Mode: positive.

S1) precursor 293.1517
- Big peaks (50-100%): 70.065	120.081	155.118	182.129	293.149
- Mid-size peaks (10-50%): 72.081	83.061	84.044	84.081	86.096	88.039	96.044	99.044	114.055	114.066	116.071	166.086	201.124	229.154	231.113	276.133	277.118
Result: Fragments with one fitting formula: 155.118 C8H15N2O+, 120.081 C8H10N+, 116.071 C5H10NO2+, 114.055 C5H8NO2+, 99.044 C5H7O2+, 88.039 C3H6NO2+, 86.096 C5H12N+, 84.081 C5H10N+, 84.044 C4H6NO+, 83.061 C4H7N2+, 72.081 C4H10N+, 70.065 C4H8N+. No formula scored well. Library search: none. Eluted at 60 s.

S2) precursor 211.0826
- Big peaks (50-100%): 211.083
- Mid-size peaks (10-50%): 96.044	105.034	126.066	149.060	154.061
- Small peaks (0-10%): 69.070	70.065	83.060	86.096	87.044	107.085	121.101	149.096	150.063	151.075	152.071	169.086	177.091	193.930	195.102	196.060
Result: Ion C8H11N4O3+, likely [M+H]+ of C8H10N4O3; structure open. Likely class: Imidazopyrimidines. Eluted at 82 s.
Annotated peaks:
  69.070 = C5H9+
  70.065 = C4H8N+
  83.060 = C4H7N2+
  87.044 = C4H7O2+
  96.044 = C5H6NO+
  126.066 = C5H8N3O+ (loss of C3H3NO2)
  154.061 = C6H8N3O2+ (loss of C2H3NO)
  211.083 = C8H11N4O3+ (precursor)
Ranked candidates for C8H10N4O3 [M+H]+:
  0.41 1,3,7-trimethyluric acid, Cn1c(=O)c2c(nc(O)n2C)n(C)c1=O
  0.12 1,7,9-trimethyl-3H-purine-2,6,8-trione, Cn1c(=O)[nH]c2c(c1=O)n(C)c(=O)n2C
  0.10 1,3,9-trimethyluric acid, Cn1c(=O)c2[nH]c(=O)n(C)c2n(C)c1=O
  0.37 not listed

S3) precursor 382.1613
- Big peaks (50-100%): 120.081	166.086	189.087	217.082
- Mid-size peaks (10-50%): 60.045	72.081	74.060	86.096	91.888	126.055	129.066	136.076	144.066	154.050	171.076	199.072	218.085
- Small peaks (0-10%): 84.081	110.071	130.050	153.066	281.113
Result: [M+H]+ of C17H23N3O7; probably Ser-Glu-Phe, NC(CO)C(=O)NC(CCC(=O)O)C(=O)NC(Cc1ccccc1)C(=O)O or a near isomer. Eluted at 96 s.
Annotated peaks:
  60.045 = C2H6NO+
  72.081 = C4H10N+
  74.060 = C3H8NO+
  84.081 = C5H10N+
  86.096 = C5H12N+
  110.071 = C5H8N3+
  120.081 = C8H10N+
  126.055 = C6H8NO2+
  129.066 = C5H9N2O2+
  130.050 = C5H8NO3+
  136.076 = C8H10NO+
  144.066 = C6H10NO3+
  153.066 = C7H9N2O2+
  154.050 = C7H8NO3+
  166.086 = C9H12NO2+
  171.076 = C7H11N2O3+
  189.087 = C7H13N2O4+
  199.072 = C8H11N2O4+
  217.082 = C8H13N2O5+
  281.113 = C13H17N2O5+
Ranked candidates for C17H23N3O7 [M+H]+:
  0.72 Ser-Glu-Phe, NC(CO)C(=O)NC(CCC(=O)O)C(=O)NC(Cc1ccccc1)C(=O)O
  0.28 not listed

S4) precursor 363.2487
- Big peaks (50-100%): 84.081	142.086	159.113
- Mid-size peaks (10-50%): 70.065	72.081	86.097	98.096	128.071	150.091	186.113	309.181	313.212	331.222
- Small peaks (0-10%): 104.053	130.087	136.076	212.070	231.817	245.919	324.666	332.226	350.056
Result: Ion formula probably C17H35N2O6+. Eluted at 101 s.
Annotated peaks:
  70.065 = C4H8N+
  72.081 = C4H10N+
  84.081 = C5H10N+
  86.097 = C5H12N+
  98.096 = C6H12N+
  128.071 = C6H10NO2+
  130.087 = C6H12NO2+
  136.076 = C8H10NO+
  142.086 = C7H12NO2+
  150.091 = C9H12NO+
  159.113 = C7H15N2O2+
  186.113 = C9H16NO3+
  313.212 = C16H29N2O4+ (loss of CH6O2)
  331.222 = C16H31N2O5+ (loss of CH4O)

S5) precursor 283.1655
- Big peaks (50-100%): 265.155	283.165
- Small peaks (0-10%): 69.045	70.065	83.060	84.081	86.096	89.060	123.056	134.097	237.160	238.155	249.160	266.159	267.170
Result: Ion formula probably C14H23N2O4+. A better scan would help confirm this. Eluted at 128 s.
Annotated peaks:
  69.045 = C3H5N2+
  70.065 = C4H8N+
  83.060 = C4H7N2+
  84.081 = C5H10N+
  86.096 = C5H12N+
  123.056 = C6H7N2O+
  134.097 = C9H12N+
  237.160 = C13H21N2O2+ (loss of CH2O2)
  265.155 = C14H21N2O3+ (loss of H2O)
  283.165 = C14H23N2O4+ (precursor)

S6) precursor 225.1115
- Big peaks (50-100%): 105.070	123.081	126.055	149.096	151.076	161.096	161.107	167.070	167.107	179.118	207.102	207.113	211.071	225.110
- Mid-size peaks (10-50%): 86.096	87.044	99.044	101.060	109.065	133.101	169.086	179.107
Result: Neutral losses: H2O to 207.102, CH2O2 to 179.107, CH2O2 + H2O to 161.096. Fragments with one fitting formula: 161.107 C10H13N2+, 151.076 C9H11O2+, 149.096 C10H13O+, 133.101 C10H13+, 123.081 C8H11O+, 109.065 C7H9O+, 105.070 C8H9+, 101.060 C5H9O2+, 99.044 C5H7O2+, 87.044 C4H7O2+, 86.096 C5H12N+. No formula scored well. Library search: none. Eluted at 131 s.

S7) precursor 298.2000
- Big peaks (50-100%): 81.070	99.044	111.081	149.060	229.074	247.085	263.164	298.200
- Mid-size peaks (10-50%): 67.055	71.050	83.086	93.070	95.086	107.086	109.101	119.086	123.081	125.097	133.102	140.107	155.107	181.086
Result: Ion formula probably C16H28NO4+. Eluted at 217 s.
Annotated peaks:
  67.055 = C5H7+
  71.050 = C4H7O+
  81.070 = C6H9+
  83.086 = C6H11+
  93.070 = C7H9+
  95.086 = C7H11+
  99.044 = C5H7O2+
  107.086 = C8H11+
  109.101 = C8H13+
  111.081 = C7H11O+
  119.086 = C9H11+
  123.081 = C8H11O+
  125.097 = C8H13O+
  133.102 = C10H13+
  140.107 = C8H14NO+
  149.060 = C9H9O2+
  155.107 = C9H15O2+
  181.086 = C10H13O3+
  263.164 = C16H23O3+ (loss of H2O + NH3)
  298.200 = C16H28NO4+ (precursor)

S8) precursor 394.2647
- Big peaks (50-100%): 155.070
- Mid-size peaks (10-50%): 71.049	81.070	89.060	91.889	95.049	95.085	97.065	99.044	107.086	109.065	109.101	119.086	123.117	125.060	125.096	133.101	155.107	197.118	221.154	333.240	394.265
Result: Fragments with one fitting formula: 155.107 C9H15O2+, 155.070 C8H11O3+, 133.101 C10H13+, 125.096 C8H13O+, 125.060 C7H9O2+, 123.117 C9H15+, 119.086 C9H11+, 109.101 C8H13+, 109.065 C7H9O+, 107.086 C8H11+, 99.044 C5H7O2+, 97.065 C6H9O+, 95.085 C7H11+, 95.049 C6H7O+, 89.060 C4H9O2+, 81.070 C6H9+, 71.049 C4H7O+. No formula scored well. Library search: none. Eluted at 273 s.

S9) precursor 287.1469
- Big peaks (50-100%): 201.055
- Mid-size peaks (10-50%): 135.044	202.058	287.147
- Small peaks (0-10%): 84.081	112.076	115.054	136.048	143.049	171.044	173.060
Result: The ion is C17H20NO3+. The selected precursor is its M+1 isotope peak. Eluted at 276 s.

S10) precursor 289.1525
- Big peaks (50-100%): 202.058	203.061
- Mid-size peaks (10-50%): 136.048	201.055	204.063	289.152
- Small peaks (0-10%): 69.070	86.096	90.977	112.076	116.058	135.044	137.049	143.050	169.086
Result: Fragments with one fitting formula: 112.076 C6H10NO+, 86.096 C5H12N+, 69.070 C5H9+. No formula scored well. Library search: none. Eluted at 281 s.

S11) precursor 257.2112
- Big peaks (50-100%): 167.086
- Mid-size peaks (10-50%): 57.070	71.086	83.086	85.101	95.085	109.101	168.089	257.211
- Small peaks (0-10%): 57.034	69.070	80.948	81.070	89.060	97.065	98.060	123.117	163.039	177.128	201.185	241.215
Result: Ion formula probably C15H29O3+. Much of the strong signal is not assigned to this ion. Eluted at 316 s.

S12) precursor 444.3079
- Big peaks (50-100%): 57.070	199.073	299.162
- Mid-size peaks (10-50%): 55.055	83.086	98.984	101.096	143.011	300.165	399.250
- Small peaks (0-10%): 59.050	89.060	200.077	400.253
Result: Ion C20H47NO7P+, likely [M+NH4]+ of C20H43O7P; structure open. Eluted at 337 s.
Annotated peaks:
  55.055 = C4H7+
  57.070 = C4H9+
  59.050 = C3H7O+
  83.086 = C6H11+
  89.060 = C4H9O2+
  98.984 = H4O4P+
  101.096 = C6H13O+
  143.011 = C2H8O5P+
  199.073 = C6H16O5P+
  299.162 = C12H28O6P+
  399.250 = C18H40O7P+ (loss of C2H7N)

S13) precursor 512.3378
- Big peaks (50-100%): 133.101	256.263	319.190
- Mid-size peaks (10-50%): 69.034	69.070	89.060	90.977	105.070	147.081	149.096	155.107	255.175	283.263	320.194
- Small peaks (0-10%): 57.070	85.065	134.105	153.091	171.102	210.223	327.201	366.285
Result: Ion formula probably C31H46NO5+. Eluted at 418 s.
Annotated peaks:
  57.070 = C4H9+
  69.034 = C4H5O+
  69.070 = C5H9+
  85.065 = C5H9O+
  105.070 = C8H9+
  133.101 = C10H13+
  147.081 = C10H11O+
  149.096 = C10H13O+
  153.091 = C9H13O2+
  155.107 = C9H15O2+
  171.102 = C9H15O3+
  210.223 = C14H28N+
  255.175 = C18H23O+
  256.263 = C16H34NO+
  283.263 = C18H35O2+
  319.190 = C19H27O4+

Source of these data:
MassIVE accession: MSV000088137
